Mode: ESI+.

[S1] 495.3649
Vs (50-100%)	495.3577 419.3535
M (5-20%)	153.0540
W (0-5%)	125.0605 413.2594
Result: Tentative formulas, best first: C29H51O6+ (score 0.63, explains 60%). Top candidate: [M+H]+ of C29H50O6. Assuming C29H51O6+: peaks explained: 419.3535 C27H47O3+, 153.0540 C8H9O3+, 125.0605 C7H9O2+. RT = 5.1 min

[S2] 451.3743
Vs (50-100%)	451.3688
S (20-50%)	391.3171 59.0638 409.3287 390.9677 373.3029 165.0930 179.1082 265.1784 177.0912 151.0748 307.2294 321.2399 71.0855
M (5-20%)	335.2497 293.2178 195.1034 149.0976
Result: Neutral losses: C3H6 to 409.3287. By mass alone: 71.0855 C5H11+. RT = 5.7 min

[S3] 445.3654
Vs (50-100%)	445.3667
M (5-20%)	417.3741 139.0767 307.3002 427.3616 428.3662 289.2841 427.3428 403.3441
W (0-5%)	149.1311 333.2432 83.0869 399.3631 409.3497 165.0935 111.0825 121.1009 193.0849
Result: Composition C29H49O3+; not identified further. A better scan would help confirm this. RT = 5.6 min

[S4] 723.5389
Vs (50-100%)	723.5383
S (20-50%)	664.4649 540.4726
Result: A weak lead: SM 34:2;O2, C39H77N2O6P, [M+Na]+. (p = 0.55). RT = 5.4 min.
Peaks: 664.4649: C36H68NNaO6P+; 723.5383: C39H77N2NaO6P+ precursor

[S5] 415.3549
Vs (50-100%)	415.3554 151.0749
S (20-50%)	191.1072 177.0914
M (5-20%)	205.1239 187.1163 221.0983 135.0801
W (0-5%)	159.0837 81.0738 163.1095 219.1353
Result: Ion formula probably C28H47O2+. (p = 0.87). RT = 5.1 min.
Peaks: 135.0801: C9H11O+; 151.0749: C9H11O2+; 177.0914: C11H13O2+; 191.1072: C12H15O2+; 205.1239: C13H17O2+; 415.3554: C28H47O2+ precursor
Chance of each structure for C28H46O2 [M+H]+: CC(C)=CCCC(C)CCCC(C)CCCC1(C)CCc2cc(O)c(C)c(C)c2O1 (28%); CC(C)=CCCC(C)CCCC(C)CCCC1(C)CCc2c(C)c(O)cc(C)c2O1 (13%); none of these (59%)

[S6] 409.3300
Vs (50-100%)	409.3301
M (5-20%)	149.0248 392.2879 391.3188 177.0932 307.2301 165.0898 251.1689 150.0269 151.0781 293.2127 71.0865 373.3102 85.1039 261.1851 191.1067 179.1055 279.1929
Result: Ion formula probably C25H45O4+. A better scan would help confirm this. RT = 5.1 min

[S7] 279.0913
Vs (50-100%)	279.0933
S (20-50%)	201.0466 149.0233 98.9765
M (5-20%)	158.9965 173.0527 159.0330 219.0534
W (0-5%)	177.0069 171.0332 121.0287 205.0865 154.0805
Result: Triphenylphosphine oxide, O=P(c1ccccc1)(c1ccccc1)c1ccccc1 or a close isomer (C18H15OP, [M+H]+). RT = 5.1 min

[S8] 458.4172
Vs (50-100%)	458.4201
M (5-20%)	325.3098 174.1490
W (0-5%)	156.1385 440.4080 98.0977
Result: Likely formula C27H55NO4 ([M+H]+, ion C27H56NO4+). A better scan would help confirm this. (p = 0.85). RT = 5.3 min.
Peaks: 156.1385: C9H18NO+; 174.1490: C9H20NO2+; 325.3098: C21H41O2+; 440.4080: C27H54NO3+; 458.4201: C27H56NO4+ precursor

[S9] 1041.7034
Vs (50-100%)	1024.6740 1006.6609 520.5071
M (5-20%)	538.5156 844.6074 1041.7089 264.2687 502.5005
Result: Likely formula C52H97NO18 ([M+NH4]+, ion C52H101N2O18+). RT = 5.8 min

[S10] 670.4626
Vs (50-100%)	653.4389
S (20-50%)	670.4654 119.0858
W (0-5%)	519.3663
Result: Likely formula C40H60O7 ([M+NH4]+, ion C40H64NO7+). (p = 0.79). RT = 5.4 min.
Peaks: 119.0858: C9H11+; 519.3663: C31H51O6+; 653.4389: C40H61O7+; 670.4654: C40H64NO7+ precursor
Chance of each structure for C40H60O7 [M+NH4]+: CCCCCCCCCCCCCCCCCC(=O)OCC(O)C1OC(c2ccc(C)cc2)OC2COC(c3ccc(C)cc3)OC21 (30%); CCCCCCCCCCCCCCCCCC(=O)OCC(O)C1OC(c2ccc(C)c(C)c2)OC2COC(c3ccccc3)OC21 (in silico) (3%); CCCCCCCCCCCCCCCC(=O)OCC(O)C1OC(c2ccc(CC)cc2)OC2COC(c3ccc(CC)cc3)OC21 (in silico) (3%); none of these (64%)

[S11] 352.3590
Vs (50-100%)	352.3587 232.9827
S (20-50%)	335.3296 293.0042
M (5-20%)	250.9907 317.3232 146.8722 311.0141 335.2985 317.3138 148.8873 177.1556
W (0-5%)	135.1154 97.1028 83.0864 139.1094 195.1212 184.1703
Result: Neutral losses: H2O + NH3 to 317.3232. By mass alone: 83.0864 C6H11+. RT = 5.1 min

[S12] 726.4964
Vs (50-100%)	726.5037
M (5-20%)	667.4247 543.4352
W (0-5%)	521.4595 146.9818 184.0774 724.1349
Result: Composition C38H74NNaO8P+; not identified further. (p = 0.98). RT = 5.6 min.
Peaks: 146.9818: C2H5NaO4P+; 521.4595: C33H61O4+; 726.5037: C38H74NNaO8P+ precursor

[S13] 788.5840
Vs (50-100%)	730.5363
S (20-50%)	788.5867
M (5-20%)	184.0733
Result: Ion formula probably C42H83N3O8P+. (p = 0.58). RT = 5.7 min.
Peaks: 184.0733: C5H15NO4P+; 730.5363: C40H77NO8P+; 788.5867: C42H83N3O8P+ precursor
Chance of each structure for C42H82N3O8P [M+H]+: CCCCCCCCCCCCCCCC(=O)OCC(COP(=O)([O-])OCC[N+](C)(C)C)OC(=O)CCCCCCCCCCCCC1(CCCC)N=N1 (14%); CCCCCCCCCCCCCCCCCC(=O)OCC(COP(=O)([O-])OCC[N+](C)(C)C)OC(=O)CCCCCCCCCCC1(CCCC)N=N1 (5%); CCCCCCCCCCCCCCCCCC(=O)OCC(COP(=O)([O-])OCC[N+](C)(C)C)OC(=O)CCCCC1(CCCCCCCCCC)N=N1 (3%); none of these (78%)

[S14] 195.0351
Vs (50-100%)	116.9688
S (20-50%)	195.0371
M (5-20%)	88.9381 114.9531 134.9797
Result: Likely inorganic or metal-containing ion. (p = 0.80). RT = 5.1 min

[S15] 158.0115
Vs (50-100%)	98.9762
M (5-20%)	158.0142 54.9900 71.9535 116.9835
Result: Likely inorganic or metal-containing ion. (p = 0.80). RT = 5.1 min

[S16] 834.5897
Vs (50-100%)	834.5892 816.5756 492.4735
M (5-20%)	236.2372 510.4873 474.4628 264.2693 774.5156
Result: Composition C44H84NO13+; not identified further. RT = 5.2 min

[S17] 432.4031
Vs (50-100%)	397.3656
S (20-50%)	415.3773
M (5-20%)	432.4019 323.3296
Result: Composition C25H54NO4+; not identified further. This ion alone may not settle the call. RT = 5.6 min

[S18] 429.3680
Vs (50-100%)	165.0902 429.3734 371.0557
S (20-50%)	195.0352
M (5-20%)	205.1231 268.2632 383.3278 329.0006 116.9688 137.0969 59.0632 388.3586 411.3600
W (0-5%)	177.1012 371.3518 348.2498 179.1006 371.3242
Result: Ion formula probably C29H49O2+. A better scan would help confirm this. RT = 5.3 min

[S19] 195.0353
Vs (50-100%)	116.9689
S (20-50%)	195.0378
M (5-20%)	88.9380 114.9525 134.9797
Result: Likely inorganic or metal-containing ion. (p = 0.80). RT = 5.4 min

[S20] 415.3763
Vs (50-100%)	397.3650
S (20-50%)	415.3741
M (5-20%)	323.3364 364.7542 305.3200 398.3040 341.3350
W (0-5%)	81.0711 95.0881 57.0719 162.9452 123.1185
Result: Composition C25H51O4+; not identified further. A better scan would help confirm this. RT = 5.6 min

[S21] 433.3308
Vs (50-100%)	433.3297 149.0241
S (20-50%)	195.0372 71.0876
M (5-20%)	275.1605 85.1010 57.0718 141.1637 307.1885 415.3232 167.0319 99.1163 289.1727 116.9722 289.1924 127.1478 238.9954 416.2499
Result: Likely formula C27H44O4 ([M+H]+, ion C27H45O4+). A better scan would help confirm this. (p = 0.91). RT = 5.2 min.
Peaks: 85.1010: C6H13+; 99.1163: C7H15+; 127.1478: C9H19+; 141.1637: C10H21+; 149.0241: C8H5O3+; 415.3232: C27H43O3+; 433.3297: C27H45O4+ precursor
Chance of each structure for C27H44O4 [M+H]+: 2-O-decyl 1-O-nonyl benzene-1,2-dicarboxylate, CCCCCCCCCCOC(=O)c1ccccc1C(=O)OCCCCCCCCC (6%); C=CC(C)(C)OC(=O)C(C)C1CCC2C3C(O)CC4CC(O)CCC4(C)C3CCC12C (4%); none of these (90%)

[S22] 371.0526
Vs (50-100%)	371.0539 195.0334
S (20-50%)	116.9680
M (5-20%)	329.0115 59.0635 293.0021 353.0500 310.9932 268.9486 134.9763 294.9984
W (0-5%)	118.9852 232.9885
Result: Likely metal adduct ion. (p = 0.78). RT = 5.7 min

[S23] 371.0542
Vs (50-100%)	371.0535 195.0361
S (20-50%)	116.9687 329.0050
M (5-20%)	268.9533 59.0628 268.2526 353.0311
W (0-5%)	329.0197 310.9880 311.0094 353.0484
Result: Likely metal adduct ion. A better scan would help confirm this. (p = 0.73). RT = 5.2 min

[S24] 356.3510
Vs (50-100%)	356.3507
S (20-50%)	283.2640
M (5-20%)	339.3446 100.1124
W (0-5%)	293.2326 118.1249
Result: Ion formula probably C22H46NO2+. (p = 0.79). RT = 5.2 min.
Peaks: 100.1124: C6H14N+; 283.2640: C18H35O2+; 356.3507: C22H46NO2+ precursor
Chance of each structure for C22H45NO2 [M+H]+: 2-(diethylamino)ethyl hexadecanoate, CCCCCCCCCCCCCCCC(=O)OCCN(CC)CC (11%); CCCCCCCCCCCCCCCC(=O)OCCNCC(C)C (in silico) (3%); none of these (86%)

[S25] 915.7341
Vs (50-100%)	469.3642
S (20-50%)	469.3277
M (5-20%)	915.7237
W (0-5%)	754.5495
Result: Ion formula probably C58H100NaO6+. This ion alone may not settle the call. (p = 0.88). RT = 5.6 min.
Peaks: 469.3277: C28H46NaO4+; 469.3642: C29H50NaO3+

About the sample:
Species: Homo sapiens
Study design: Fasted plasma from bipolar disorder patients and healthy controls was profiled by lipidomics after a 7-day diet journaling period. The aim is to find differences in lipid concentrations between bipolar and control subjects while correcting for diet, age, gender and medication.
Material: fasted plasma
Method: positive mode QTOF
Clinical group: bipolar disorder (type I)
Project: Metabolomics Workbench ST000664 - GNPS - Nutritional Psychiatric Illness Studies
